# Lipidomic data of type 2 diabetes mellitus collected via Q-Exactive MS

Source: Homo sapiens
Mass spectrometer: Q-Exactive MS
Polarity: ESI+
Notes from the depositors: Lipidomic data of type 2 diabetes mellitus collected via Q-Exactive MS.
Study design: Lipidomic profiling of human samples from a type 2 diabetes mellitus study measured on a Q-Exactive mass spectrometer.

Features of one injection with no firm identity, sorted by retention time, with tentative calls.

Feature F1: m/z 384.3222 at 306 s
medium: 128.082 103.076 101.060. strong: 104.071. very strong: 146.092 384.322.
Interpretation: Ion C21H42N3O3+, likely [M+H]+ of C21H41N3O3; structure open. Class: Carboxylic acids and derivatives. Estimated probability 0.90.
Annotated peaks: 101.060 = C5H9O2+; 103.076 = C5H11O2+; 104.071 = C4H10NO2+; 128.082 = C5H10N3O+; 146.092 = C5H12N3O2+; 384.322 = C21H42N3O3+ (precursor)
Chance of each structure for C21H41N3O3 [M+H]+: CCCCCCCCCCCCCCCC(=O)NC(=N)N(C)CC(=O)OC (in silico): 0.15; not listed: 0.85

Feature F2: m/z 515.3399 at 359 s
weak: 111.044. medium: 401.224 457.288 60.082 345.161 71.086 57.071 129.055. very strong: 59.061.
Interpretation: Ion formula probably C30H48N2O3P+. Another ion of the same compound would help confirm this. Estimated probability 0.51.
Annotated peaks: 57.071 = C4H9+; 59.061 = C2H7N2+; 60.082 = C3H10N+; 71.086 = C5H11+; 457.288 = C28H42O3P+

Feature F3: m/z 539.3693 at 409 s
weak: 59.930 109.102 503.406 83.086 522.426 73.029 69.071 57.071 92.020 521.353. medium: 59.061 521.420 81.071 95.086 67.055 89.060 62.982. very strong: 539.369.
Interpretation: Small ions: 109.102 C8H13+, 95.086 C7H11+, 89.060 C4H9O2+, 83.086 C6H11+, 81.071 C6H9+, 73.029 C3H5O2+, 69.071 C5H9+, 67.055 C5H7+. Formula: undetermined. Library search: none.

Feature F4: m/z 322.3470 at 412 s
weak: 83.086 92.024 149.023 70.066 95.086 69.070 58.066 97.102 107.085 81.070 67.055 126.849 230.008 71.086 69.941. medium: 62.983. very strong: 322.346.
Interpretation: Small ions: 97.102 C7H13+, 95.086 C7H11+, 83.086 C6H11+, 81.070 C6H9+, 71.086 C5H11+, 70.066 C4H8N+, 69.070 C5H9+, 67.055 C5H7+. Formula: undetermined. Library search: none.

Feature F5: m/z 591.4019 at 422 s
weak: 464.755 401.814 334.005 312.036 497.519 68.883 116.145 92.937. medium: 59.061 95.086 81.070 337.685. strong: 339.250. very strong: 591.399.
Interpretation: Small ions: 95.086 C7H11+, 81.070 C6H9+. Formula: undetermined. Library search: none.

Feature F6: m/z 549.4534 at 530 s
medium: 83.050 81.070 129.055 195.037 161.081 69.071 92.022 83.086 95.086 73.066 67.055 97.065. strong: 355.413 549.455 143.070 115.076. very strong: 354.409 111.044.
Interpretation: Small ions: 161.081 C7H13O4+, 143.070 C7H11O3+, 129.055 C6H9O3+, 115.076 C6H11O2+, 111.044 C6H7O2+, 97.065 C6H9O+, 95.086 C7H11+, 83.086 C6H11+, 83.050 C5H7O+, 81.070 C6H9+. Formula: undetermined. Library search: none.

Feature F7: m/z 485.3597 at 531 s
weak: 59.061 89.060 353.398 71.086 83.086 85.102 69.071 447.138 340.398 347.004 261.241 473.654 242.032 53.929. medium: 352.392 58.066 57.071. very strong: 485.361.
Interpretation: Small ions: 89.060 C4H9O2+, 85.102 C6H13+, 83.086 C6H11+, 71.086 C5H11+. Formula: undetermined. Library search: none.

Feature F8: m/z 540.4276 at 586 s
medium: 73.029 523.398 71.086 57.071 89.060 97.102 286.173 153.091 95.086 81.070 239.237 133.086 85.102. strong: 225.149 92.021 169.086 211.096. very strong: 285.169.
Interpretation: Small ions: 95.086 C7H11+, 89.060 C4H9O2+, 85.102 C6H13+, 81.070 C6H9+, 73.029 C3H5O2+, 71.086 C5H11+. Formula: undetermined. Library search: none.
